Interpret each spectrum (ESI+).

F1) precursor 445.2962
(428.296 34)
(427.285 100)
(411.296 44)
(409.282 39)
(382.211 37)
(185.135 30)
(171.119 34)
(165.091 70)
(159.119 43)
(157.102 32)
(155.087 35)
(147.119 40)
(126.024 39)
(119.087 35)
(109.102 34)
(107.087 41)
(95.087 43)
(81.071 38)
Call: The ion is C27H41O5+. Observed at 3.7 min.

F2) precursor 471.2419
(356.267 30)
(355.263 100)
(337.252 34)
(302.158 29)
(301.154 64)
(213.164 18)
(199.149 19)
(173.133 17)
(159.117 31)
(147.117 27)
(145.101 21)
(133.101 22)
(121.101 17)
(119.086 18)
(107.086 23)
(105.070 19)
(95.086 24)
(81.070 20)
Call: Ion formula probably C24H39O7S+. Likely class: Steroids and steroid derivatives. Confidence 0.74. Observed at 3.7 min.
Peak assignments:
- 81.070 = C6H9+
- 95.086 = C7H11+
- 105.070 = C8H9+
- 107.086 = C8H11+
- 119.086 = C9H11+
- 121.101 = C9H13+
- 133.101 = C10H13+
- 145.101 = C11H13+
- 147.117 = C11H15+
- 159.117 = C12H15+
- 173.133 = C13H17+
- 199.149 = C15H19+
- 213.164 = C16H21+

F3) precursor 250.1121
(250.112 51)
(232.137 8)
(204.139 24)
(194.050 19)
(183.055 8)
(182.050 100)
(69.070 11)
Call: [M+H]+ of C11H15N5S; best candidate, uncertain: N-(3-methylbut-2-enyl)-2-methylsulfanyl-7H-purin-6-amine, CSc1nc(NCC=C(C)C)c2[nH]cnc2n1. Likely class: Imidazopyrimidines. Confidence 0.68. Observed at 3.7 min.
Chance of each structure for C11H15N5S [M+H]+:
- N-(3-methylbut-2-enyl)-2-methylsulfanyl-7H-purin-6-amine, CSc1nc(NCC=C(C)C)c2[nH]cnc2n1, p=68%
- not listed, p=32%
Peak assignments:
- 69.070 = C5H9+
- 182.050 = C6H8N5S+ (loss of C5H8)
- 194.050 = C7H8N5S+ (loss of C4H8)
- 250.112 = C11H16N5S+ precursor

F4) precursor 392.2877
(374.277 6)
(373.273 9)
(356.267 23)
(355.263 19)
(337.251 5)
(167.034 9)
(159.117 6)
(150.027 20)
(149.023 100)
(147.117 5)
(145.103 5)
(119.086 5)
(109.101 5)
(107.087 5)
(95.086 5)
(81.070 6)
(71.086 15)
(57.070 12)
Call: The ion is C24H39O4+. Likely class: Steroids and steroid derivatives. The selected precursor is its M+1 isotope peak. Confidence 0.97. Observed at 3.7 min.

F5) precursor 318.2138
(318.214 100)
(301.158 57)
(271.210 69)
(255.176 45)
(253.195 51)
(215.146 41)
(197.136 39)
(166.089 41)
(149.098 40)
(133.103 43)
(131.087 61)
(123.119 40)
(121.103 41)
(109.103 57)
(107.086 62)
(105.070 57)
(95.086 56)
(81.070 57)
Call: Ion formula probably C20H29O3+. The selected precursor is its M+1 isotope peak. Observed at 3.6 min.

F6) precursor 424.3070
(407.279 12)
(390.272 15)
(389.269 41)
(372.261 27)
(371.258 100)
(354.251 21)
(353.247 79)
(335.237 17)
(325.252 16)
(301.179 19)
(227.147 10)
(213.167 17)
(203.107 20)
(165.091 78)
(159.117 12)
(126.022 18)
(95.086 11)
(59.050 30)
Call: [M+NH4]+ of C24H38O5; best candidate, uncertain: 3-alpha-7-beta-12-keto, CC(CCC(=O)O)C1CCC2C3C(O)CC4CC(O)CCC4(C)C3CC(=O)C12C. Likely class: Steroids and steroid derivatives. Confidence 0.56. Observed at 3.7 min.
Chance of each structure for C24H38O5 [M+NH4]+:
- 3-alpha-7-beta-12-keto, CC(CCC(=O)O)C1CCC2C3C(O)CC4CC(O)CCC4(C)C3CC(=O)C12C, p=56%
- 7-Ketodeoxycholic acid, CC(CCC(=O)O)C1CCC2C3C(=O)CC4CC(O)CCC4(C)C3CC(O)C12C, p=12%
- not listed, p=32%
Peak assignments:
- 59.050 = C3H7O+
- 95.086 = C7H11+
- 159.117 = C12H15+
- 165.091 = C10H13O2+
- 203.107 = C13H15O2+
- 325.252 = C23H33O+ (loss of CH9NO4)
- 335.237 = C24H31O+ (loss of H11NO4)
- 353.247 = C24H33O2+ (loss of H9NO3)
- 371.258 = C24H35O3+ (loss of 2 H2O + NH3)
- 389.269 = C24H37O4+ (loss of H2O + NH3)
- 407.279 = C24H39O5+ (loss of NH3)

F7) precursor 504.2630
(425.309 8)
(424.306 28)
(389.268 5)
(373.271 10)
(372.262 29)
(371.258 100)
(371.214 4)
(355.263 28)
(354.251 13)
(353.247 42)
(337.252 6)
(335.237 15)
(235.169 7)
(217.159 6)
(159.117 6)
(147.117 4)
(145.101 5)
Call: Ion formula probably C24H42NO8S+. Observed at 3.7 min.

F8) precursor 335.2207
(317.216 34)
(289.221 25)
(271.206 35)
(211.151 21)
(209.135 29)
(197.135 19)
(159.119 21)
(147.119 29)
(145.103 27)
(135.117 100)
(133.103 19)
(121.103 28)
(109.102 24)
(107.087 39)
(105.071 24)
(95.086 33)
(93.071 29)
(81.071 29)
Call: The ion is C20H31O4+. A better scan would help confirm this. Observed at 3.7 min.

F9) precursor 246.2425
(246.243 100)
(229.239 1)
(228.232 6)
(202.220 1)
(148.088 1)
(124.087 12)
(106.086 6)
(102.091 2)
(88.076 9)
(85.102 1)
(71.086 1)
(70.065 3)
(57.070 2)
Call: The ion is C14H32NO2+. Likely class: Fatty Acyls. Confidence 1.00. Observed at 3.7 min.
Peak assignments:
- 57.070 = C4H9+
- 71.086 = C5H11+
- 85.102 = C6H13+
- 228.232 = C14H30NO+ (loss of H2O)
- 246.243 = C14H32NO2+ precursor

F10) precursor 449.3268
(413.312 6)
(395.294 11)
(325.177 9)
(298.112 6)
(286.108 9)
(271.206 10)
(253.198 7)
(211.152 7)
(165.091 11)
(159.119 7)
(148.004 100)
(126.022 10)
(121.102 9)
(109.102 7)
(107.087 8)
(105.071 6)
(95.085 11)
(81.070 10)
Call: The ion is C27H45O5+. A better scan would help confirm this. Much of the strong signal is not assigned to this ion. Observed at 3.6 min.

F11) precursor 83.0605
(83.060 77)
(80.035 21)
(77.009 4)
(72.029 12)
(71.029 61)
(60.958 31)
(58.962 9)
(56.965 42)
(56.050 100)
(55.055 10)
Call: The ion is C4H7N2+. A better scan would help confirm this. Observed at 3.7 min.

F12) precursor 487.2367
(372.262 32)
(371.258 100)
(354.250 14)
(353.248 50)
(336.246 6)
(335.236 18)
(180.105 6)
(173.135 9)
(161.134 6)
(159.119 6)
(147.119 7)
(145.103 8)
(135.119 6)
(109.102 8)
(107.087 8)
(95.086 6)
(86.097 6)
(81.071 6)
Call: Ion formula probably C24H39O8S+. A better scan would help confirm this. Observed at 3.7 min.

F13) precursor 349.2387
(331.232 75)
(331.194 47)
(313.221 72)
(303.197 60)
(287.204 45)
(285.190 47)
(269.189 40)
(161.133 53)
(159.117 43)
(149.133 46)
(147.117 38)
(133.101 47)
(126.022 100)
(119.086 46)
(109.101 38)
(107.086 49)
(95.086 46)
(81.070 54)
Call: The ion is C21H33O4+. Observed at 3.6 min.

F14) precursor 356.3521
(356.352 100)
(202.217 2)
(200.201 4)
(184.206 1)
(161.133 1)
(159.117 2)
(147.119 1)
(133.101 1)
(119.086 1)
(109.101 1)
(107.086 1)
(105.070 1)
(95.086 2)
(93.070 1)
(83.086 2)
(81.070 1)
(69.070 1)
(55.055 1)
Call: Ion formula probably C22H46NO2+. Confidence 0.71. Observed at 3.7 min.
Peak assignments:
- 55.055 = C4H7+
- 69.070 = C5H9+
- 81.070 = C6H9+
- 83.086 = C6H11+
- 93.070 = C7H9+
- 95.086 = C7H11+
- 105.070 = C8H9+
- 107.086 = C8H11+
- 109.101 = C8H13+
- 119.086 = C9H11+
- 133.101 = C10H13+
- 161.133 = C12H17+
- 184.206 = C12H26N+
- 200.201 = C12H26NO+
- 202.217 = C12H28NO+
- 356.352 = C22H46NO2+ precursor

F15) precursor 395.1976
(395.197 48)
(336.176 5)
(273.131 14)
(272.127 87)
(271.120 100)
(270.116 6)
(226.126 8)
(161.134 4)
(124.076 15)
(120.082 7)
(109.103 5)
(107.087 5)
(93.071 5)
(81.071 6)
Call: Ion formula probably C23H27N2O4+. Confidence 0.81. Observed at 3.7 min.
Peak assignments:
- 81.071 = C6H9+
- 93.071 = C7H9+
- 124.076 = C7H10NO+
- 271.120 = C16H17NO3+•
- 272.127 = C16H18NO3+
- 395.197 = C23H27N2O4+ precursor

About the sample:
Organism: Mus musculus
Mass spectrometer: Q-Exactive
Preparation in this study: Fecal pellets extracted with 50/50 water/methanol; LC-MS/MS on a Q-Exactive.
Extract: 50/50 water/methanol
Setting: In chamber
Cage: 1
Material: feces
Medium: high-fat diet
Dose: 8 weeks
Genotype: LDLR knockout
Treatment: intermittent hypoxia (IHH)
Time: collection 14
Latitude and longitude as deposited: 32.84 N, 117.26 W
Study: Mouse Fecal Metabolites
